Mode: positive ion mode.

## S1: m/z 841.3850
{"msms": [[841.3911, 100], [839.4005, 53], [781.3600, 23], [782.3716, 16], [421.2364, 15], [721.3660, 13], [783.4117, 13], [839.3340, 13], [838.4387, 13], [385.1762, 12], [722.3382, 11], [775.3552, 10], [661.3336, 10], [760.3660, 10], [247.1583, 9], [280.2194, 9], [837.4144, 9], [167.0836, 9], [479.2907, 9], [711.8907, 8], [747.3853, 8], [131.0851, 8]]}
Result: Neutral losses: C2H4O2 to 781.3600. Low-mass fragments fit 131.0851 C10H11+. It comes off at 6.0 min.

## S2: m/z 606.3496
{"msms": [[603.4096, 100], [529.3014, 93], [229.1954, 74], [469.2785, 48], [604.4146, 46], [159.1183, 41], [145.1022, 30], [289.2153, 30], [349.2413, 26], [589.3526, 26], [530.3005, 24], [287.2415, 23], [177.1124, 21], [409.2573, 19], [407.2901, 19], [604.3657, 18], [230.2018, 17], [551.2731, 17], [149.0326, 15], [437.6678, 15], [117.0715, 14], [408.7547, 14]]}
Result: Best ion formula, uncertain: C29H52NO12+. This scan alone may not settle the call. It comes off at 6.0 min.

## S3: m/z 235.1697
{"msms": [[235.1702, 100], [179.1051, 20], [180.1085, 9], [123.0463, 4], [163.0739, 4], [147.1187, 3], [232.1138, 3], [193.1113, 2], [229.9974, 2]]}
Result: Composition C15H23O2+; not identified further. This scan alone may not settle the call. It comes off at 5.9 min.

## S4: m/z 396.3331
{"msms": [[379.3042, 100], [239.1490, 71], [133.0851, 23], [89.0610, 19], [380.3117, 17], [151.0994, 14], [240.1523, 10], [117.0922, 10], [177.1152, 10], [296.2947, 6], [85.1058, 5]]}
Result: Ion C20H46NO6+, likely [M+NH4]+ of C20H42O6; structure open. Class: Organooxygen compounds. This scan alone may not settle the call. Estimated probability 0.88. It comes off at 5.9 min.
Assigned peaks: 151.0994: C9H13NO+• | 239.1490: C10H23O6+ | 296.2947: C19H38NO+ | 379.3042: C20H43O6+ (NH3 lost)
Chance of each structure for C20H42O6 [M+NH4]+: 2-[2-[2-[2-(2-decoxyethoxy)ethoxy]ethoxy]ethoxy]ethanol, CCCCCCCCCCOCCOCCOCCOCCOCCO 0.45 | CCCCC(C)CCCCOCCOCCOCCOCCOCCO 0.05 | CCCCCC(CCC)COCCOCCOCCOCCOCCO 0.03 | not listed 0.47

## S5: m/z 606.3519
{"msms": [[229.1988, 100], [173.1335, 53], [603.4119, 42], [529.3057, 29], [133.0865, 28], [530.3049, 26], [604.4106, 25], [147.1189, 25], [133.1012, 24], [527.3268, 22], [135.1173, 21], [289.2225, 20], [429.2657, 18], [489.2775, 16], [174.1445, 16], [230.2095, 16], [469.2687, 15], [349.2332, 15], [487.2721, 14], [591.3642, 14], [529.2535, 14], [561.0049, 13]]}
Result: Best ion formula, uncertain: C29H52NO12+. This scan alone may not settle the call. It comes off at 6.0 min.

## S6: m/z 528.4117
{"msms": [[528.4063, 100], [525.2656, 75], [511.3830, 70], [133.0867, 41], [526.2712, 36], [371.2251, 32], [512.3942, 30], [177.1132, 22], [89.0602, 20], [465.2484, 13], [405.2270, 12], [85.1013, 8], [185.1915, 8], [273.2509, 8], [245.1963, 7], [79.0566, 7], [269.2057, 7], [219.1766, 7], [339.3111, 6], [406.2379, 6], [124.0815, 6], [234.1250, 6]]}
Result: Best ion formula, uncertain: C26H58NO9+. This scan alone may not settle the call. It comes off at 5.9 min.

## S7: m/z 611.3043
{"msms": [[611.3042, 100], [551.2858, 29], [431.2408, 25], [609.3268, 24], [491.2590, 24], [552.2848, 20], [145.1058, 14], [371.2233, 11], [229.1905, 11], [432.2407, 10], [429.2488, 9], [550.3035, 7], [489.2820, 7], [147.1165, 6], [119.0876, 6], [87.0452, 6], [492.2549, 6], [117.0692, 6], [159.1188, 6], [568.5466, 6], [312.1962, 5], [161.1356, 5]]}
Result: Best ion formula, uncertain: C29H48NaO12+. This scan alone may not settle the call. It comes off at 6.0 min.

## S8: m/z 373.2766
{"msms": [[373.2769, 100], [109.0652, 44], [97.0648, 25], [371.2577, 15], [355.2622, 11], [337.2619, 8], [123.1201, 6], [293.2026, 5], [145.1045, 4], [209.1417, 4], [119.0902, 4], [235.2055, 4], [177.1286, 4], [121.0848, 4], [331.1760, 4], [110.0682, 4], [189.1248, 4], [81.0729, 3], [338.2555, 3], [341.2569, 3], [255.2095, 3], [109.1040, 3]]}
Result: Low-mass fragments fit 121.0848 C5H13O3+, 109.0652 C7H9O+. It comes off at 6.0 min.

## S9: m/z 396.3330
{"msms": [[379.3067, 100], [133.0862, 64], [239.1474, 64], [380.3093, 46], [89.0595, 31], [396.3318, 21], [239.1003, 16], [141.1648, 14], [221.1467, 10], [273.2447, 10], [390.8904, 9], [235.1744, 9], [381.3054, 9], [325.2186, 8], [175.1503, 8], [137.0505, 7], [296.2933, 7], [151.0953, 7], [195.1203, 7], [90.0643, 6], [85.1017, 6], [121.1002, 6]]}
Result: [M+NH4]+ of C20H42O6; a weak lead is 2-[2-[2-[2-(2-decoxyethoxy)ethoxy]ethoxy]ethoxy]ethanol, CCCCCCCCCCOCCOCCOCCOCCOCCO or something close to it. Class: Organooxygen compounds. This scan alone may not settle the call. Estimated probability 0.51. It comes off at 5.9 min.
Assigned peaks: 85.1017: C6H13+ | 89.0595: C4H9O2+ | 121.1002: C9H13+ | 151.0953: C6H15O4+ | 239.1474: C10H23O6+ | 296.2933: C19H38NO+ | 379.3067: C20H43O6+ (NH3 lost) | 396.3318: C20H46NO6+ precursor
Chance of each structure for C20H42O6 [M+NH4]+: 2-[2-[2-[2-(2-decoxyethoxy)ethoxy]ethoxy]ethoxy]ethanol, CCCCCCCCCCOCCOCCOCCOCCOCCO 0.51 | CCCCC(C)CCCCOCCOCCOCCOCCOCCO 0.06 | CCCCCC(CCC)COCCOCCOCCOCCOCCO 0.04 | not listed 0.39

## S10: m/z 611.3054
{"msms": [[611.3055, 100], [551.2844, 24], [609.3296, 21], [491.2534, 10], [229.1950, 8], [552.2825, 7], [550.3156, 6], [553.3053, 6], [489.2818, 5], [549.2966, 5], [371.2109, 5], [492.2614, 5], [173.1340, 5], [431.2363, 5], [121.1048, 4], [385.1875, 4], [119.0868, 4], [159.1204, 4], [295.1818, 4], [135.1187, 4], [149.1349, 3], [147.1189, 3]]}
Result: Best ion formula, uncertain: C29H48NaO12+. This scan alone may not settle the call. It comes off at 6.0 min.

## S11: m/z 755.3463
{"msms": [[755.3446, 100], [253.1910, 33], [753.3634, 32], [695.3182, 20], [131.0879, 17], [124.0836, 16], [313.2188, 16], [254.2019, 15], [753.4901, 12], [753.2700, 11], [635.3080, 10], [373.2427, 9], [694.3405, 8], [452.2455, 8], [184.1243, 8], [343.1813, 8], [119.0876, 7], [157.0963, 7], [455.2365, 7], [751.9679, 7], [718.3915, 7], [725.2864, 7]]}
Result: No confident match or formula. It comes off at 5.9 min.

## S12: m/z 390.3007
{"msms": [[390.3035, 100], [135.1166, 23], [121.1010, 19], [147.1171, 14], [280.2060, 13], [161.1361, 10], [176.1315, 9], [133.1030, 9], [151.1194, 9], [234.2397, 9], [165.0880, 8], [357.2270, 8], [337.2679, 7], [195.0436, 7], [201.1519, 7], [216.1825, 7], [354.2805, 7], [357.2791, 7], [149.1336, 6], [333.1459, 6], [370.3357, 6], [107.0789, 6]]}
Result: Ranked ion formulas (unconfirmed): C24H40NO3+, score 0.45. Neutral losses: 2 H2O to 354.2805. Low-mass fragments fit 147.1171 C11H15+, 135.1166 C10H15+, 121.1010 C9H13+. It comes off at 6.0 min.

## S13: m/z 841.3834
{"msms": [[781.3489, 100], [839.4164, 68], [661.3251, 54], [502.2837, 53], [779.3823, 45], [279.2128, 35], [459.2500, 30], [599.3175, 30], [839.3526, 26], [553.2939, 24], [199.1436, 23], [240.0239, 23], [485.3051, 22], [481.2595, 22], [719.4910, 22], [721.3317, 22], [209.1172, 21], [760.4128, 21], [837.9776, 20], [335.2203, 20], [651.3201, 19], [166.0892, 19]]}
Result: Best ion formula, uncertain: C39H62NaO18+. This ion alone may not settle the call. It comes off at 6.0 min.

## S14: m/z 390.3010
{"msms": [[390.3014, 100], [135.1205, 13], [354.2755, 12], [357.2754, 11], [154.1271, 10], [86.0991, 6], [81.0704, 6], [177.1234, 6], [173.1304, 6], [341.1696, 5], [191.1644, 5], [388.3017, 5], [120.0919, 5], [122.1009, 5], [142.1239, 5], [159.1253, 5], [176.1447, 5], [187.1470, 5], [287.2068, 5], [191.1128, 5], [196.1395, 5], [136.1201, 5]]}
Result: Best ion formula, uncertain: C24H40NO3+. It comes off at 6.0 min.

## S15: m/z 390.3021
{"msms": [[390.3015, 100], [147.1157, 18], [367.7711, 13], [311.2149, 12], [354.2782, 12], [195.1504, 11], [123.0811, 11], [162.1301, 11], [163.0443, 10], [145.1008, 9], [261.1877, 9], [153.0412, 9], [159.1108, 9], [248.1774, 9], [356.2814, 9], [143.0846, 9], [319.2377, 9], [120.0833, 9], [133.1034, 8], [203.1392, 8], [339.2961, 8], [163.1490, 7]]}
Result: Best ion formula, uncertain: C24H40NO3+. This scan alone may not settle the call. It comes off at 6.0 min.

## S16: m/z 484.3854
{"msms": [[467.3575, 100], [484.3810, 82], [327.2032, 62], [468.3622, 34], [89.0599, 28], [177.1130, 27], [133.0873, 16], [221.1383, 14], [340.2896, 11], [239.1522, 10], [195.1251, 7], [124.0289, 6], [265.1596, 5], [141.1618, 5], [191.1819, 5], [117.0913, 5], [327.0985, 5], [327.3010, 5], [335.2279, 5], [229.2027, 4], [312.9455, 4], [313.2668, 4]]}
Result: Ion C24H54NO8+, likely [M+NH4]+ of C24H50O8; structure open. This scan alone may not settle the call. Estimated probability 0.70. It comes off at 5.9 min.
Assigned peaks: 89.0599: C4H9O2+ | 117.0913: C6H13O2+ | 221.1383: C10H21O5+ | 239.1522: C13H21NO3+• | 467.3575: C24H51O8+ (NH3 lost) | 484.3810: C24H54NO8+ precursor
Chance of each structure for C24H50O8 [M+NH4]+: CCCCCCCCCCOCCOCCOCCOCCOCCOCCOCCO 0.24 | CCCCCCCCCCC(O)COCCOCCOCCOCCOCCOCCO 0.04 | not listed 0.72

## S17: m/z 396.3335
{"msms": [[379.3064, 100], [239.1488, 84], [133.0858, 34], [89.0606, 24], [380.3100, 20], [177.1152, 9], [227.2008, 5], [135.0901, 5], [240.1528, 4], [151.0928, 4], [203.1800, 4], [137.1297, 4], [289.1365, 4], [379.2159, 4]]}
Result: Best ion formula, uncertain: C20H46NO6+. This scan alone may not settle the call. Estimated probability 0.73. It comes off at 5.9 min.
Assigned peaks: 203.1800: C15H23+ | 239.1488: C10H23O6+ | 379.3064: C20H43O6+ (NH3 lost)
Chance of each structure for C20H42O6 [M+NH4]+: 2-[2-[2-[2-(2-decoxyethoxy)ethoxy]ethoxy]ethoxy]ethanol, CCCCCCCCCCOCCOCCOCCOCCOCCO 0.28 | CCCCCCC(C)CCOCCOCCOCCOCCOCCO 0.05 | CCC(C)CCCCCCOCCOCCOCCOCCOCCO 0.04 | CC(C)CCCC(C)CCOCCOCCOCCOCCOCCO 0.03 | not listed 0.60

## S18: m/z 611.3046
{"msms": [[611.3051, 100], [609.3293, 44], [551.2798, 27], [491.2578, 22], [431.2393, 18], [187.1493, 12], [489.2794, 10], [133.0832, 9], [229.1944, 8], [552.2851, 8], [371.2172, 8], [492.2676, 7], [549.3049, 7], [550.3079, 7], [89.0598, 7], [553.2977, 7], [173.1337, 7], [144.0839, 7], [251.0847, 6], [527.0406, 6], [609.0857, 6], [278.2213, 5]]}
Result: Best ion formula, uncertain: C29H48NaO12+. This scan alone may not settle the call. Estimated probability 0.86. It comes off at 5.9 min.
Assigned peaks: 89.0598: C4H9O2+ | 229.1944: C17H25+ | 251.0847: C20H11+ | 371.2172: C21H32NaO4+ | 431.2393: C23H36NaO6+ | 489.2794: C26H42NaO7+ | 491.2578: C25H40NaO8+ | 492.2676: C25H41NaO8+• | 549.3049: C28H46NaO9+ (CH2O3 lost) | 550.3079: C28H47NaO9+• | 551.2798: C27H44NaO10+ (C2H4O2 lost) | 611.3051: C29H48NaO12+ precursor

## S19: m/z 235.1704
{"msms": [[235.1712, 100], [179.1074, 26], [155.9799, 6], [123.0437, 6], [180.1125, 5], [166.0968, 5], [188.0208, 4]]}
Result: Ranked ion formulas (unconfirmed): C15H23O2+, score 0.22. Neutral losses: C4H8 to 179.1074. It comes off at 5.9 min.

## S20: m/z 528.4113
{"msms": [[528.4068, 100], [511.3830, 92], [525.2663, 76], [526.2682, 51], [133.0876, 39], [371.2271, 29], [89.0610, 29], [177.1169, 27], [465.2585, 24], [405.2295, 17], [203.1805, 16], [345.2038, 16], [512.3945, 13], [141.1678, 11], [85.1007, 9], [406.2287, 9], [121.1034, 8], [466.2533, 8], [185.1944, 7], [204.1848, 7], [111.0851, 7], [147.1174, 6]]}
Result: Best ion formula, uncertain: C26H58NO9+. This scan alone may not settle the call. It comes off at 5.9 min.

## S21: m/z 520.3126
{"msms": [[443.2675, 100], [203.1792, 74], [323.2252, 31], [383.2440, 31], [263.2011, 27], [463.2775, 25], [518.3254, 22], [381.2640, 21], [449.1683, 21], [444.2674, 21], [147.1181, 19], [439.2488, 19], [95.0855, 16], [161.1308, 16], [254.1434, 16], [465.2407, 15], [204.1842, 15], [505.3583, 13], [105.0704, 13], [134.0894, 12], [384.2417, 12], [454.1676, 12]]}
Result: Composition C25H46NO10+; not identified further. This scan alone may not settle the call. It comes off at 5.8 min.

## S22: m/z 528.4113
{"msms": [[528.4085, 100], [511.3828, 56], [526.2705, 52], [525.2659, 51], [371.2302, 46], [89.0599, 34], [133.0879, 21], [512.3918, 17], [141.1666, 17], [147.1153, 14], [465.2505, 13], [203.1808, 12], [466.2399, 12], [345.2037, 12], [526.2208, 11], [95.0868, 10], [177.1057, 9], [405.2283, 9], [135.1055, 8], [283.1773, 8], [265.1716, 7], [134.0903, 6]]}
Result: Best ion formula, uncertain: C26H58NO9+. It comes off at 5.9 min.

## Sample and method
Organism or sample type: Homo sapiens
Instrument: maXis impact HD
Method: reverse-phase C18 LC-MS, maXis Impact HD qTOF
Extract: 90% ethanol-water
Material: stool (fecal swab)
Project: American Gut Phase 1 - Metabolomics
